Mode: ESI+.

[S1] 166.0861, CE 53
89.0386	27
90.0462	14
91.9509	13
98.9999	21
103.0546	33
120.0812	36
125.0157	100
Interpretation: Ion formula C9H12NO2+; adduct and structure open. Much of the strong signal is not assigned to this ion. The spectrum may be mixed. Elutes at 15.5 min.

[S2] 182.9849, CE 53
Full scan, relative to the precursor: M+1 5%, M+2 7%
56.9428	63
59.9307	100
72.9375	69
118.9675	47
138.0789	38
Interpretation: Likely inorganic or metal-containing ion. Estimated probability 0.65. Elutes at 15.5 min.

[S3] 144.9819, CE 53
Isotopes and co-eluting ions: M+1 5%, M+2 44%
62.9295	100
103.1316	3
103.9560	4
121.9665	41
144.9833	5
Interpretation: Likely inorganic or metal-containing ion. Estimated probability 0.80. Elutes at 15.5 min.

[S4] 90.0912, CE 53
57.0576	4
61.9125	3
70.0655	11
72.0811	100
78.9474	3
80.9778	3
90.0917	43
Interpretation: Likely formula C4H11NO ([M+H]+, ion C4H12NO+). Estimated probability 0.77. The spectrum may be mixed. Elutes at 15.5 min.
Candidates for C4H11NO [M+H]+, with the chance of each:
Dimethylethanolamine, CN(C)CCO: 21%
2-(ethylamino)ethanol, CCNCCO: 3%
something else: 76%
Fragment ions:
90.0917: C4H12NO+ precursor
72.0811: C4H10N+ (loss of H2O)

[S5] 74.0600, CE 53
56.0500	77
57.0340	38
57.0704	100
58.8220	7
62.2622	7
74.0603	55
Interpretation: Likely formula C3H7NO ([M+H]+, ion C3H8NO+). Estimated probability 0.88. The spectrum may be mixed. Elutes at 15.5 min.
Candidates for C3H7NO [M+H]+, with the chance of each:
Aminoacetone, CC(=O)CN: 51%
something else: 49%
Fragment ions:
74.0603: C3H8NO+ precursor
57.0340: C3H5O+ (loss of NH3)
56.0500: C3H6N+ (loss of H2O)

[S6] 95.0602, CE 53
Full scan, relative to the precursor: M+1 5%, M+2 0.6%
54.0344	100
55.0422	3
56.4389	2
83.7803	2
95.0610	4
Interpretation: Ion formula C5H7N2+; adduct and structure open. Estimated probability 1.00. Elutes at 15.6 min.
Fragment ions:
95.0610: C5H7N2+ precursor
54.0344: C3H4N+ (loss of C2H3N)

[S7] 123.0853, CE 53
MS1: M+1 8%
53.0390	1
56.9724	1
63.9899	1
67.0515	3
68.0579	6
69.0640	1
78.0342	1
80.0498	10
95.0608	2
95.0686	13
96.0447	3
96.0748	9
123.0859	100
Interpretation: Mass differences fit HCN to 96.0748. No formula scored well. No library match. Elutes at 15.6 min.

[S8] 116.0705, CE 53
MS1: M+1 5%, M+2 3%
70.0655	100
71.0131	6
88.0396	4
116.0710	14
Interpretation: Likely formula C5H9NO2 ([M+H]+, ion C5H10NO2+). Likely class: Carboxylic acids and derivatives. Estimated probability 0.77. Elutes at 15.6 min.
Candidates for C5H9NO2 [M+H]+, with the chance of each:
Proline, O=C(O)C1CCCN1: 34%
something else: 66%
Fragment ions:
116.0710: C5H10NO2+ precursor
88.0396: C3H6NO2+ (loss of C2H4)
71.0131: C3H3O2+ (loss of C2H7N)
70.0655: C4H8N+ (loss of CH2O2)

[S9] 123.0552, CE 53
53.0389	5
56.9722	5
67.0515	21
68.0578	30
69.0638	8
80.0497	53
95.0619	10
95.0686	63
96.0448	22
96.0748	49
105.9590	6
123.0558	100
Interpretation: Ion formula C6H7N2O+; adduct and structure open. The spectrum may be mixed. Elutes at 15.6 min.

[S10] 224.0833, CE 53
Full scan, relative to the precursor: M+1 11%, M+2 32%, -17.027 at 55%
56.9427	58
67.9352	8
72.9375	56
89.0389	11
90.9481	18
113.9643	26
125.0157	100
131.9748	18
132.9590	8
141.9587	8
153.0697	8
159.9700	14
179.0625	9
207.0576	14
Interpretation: Ion formula probably C12H15ClNO+. This ion alone may not settle the call. Much of the strong signal is not assigned to this ion. Elutes at 15.6 min.

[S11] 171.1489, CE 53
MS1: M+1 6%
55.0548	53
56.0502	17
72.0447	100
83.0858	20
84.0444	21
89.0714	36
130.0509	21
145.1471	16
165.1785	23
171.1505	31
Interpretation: Likely formula C9H18N2O ([M+H]+, ion C9H19N2O+). Estimated probability 0.82. Elutes at 15.6 min.
Candidates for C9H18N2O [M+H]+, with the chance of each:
3-Cyclohexyl-1,1-dimethylurea, CN(C)C(=O)NC1CCCCC1: 29%
N,N,4,4,6-pentamethyl-5,6-dihydro-1,3-oxazin-2-amine, CC1CC(C)(C)N=C(N(C)C)O1: 10%
something else: 61%
Fragment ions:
171.1505: C9H19N2O+ precursor
89.0714: C3H9N2O+ (loss of C6H10)
84.0444: C4H6NO+ (loss of C5H13N)
83.0858: C6H11+ (loss of C3H8N2O)
72.0447: C3H6NO+ (loss of C6H13N)
56.0502: C3H6N+
55.0548: C4H7+

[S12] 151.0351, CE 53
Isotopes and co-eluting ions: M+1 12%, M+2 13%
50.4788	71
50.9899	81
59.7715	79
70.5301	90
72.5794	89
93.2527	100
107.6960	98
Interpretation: Likely magnesium adduct ion: MgC5H7N2O2+. A better scan would help confirm this. Estimated probability 0.82. Elutes at 15.6 min.

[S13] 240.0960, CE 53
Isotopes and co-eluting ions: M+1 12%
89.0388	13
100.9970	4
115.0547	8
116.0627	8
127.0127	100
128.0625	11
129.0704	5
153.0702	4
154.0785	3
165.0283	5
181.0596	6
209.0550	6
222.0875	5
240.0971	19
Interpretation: Ion formula C13H17ClNO+; adduct and structure open. What was isolated is the M+2 isotope of that ion. Elutes at 15.6 min.

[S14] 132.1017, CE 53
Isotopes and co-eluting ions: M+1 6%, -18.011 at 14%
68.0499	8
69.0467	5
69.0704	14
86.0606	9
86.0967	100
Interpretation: Likely formula C6H13NO2 ([M+H]+, ion C6H14NO2+). Likely class: Carboxylic acids and derivatives. Estimated probability 0.85. Elutes at 15.6 min.
Candidates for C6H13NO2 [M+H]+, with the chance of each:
Leucine, CC(C)CC(N)C(=O)O: 27%
something else: 73%
Fragment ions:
86.0967: C5H12N+ (loss of CH2O2)
86.0606: C4H8NO+ (loss of C2H6O)
69.0704: C5H9+ (loss of CH5NO2)
68.0499: C4H6N+ (loss of C2H8O2)

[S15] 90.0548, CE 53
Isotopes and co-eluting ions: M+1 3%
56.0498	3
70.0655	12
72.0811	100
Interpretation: Ion formula C3H8NO2+; adduct and structure open. Much of the strong signal is not assigned to this ion. Elutes at 15.6 min.

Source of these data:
Species: Rattus norvegicus
Instrument: Thermo Q Exactive Orbitrap
Sample metadata: dose: 15 mg/kg/day; material: serum; treatment: fluoxetine; health: control (group housed); time: 3 weeks treatment; chromatography: HILIC; SeQuant ZIC-HILIC (150 x 2.1mm,5um)
Dataset: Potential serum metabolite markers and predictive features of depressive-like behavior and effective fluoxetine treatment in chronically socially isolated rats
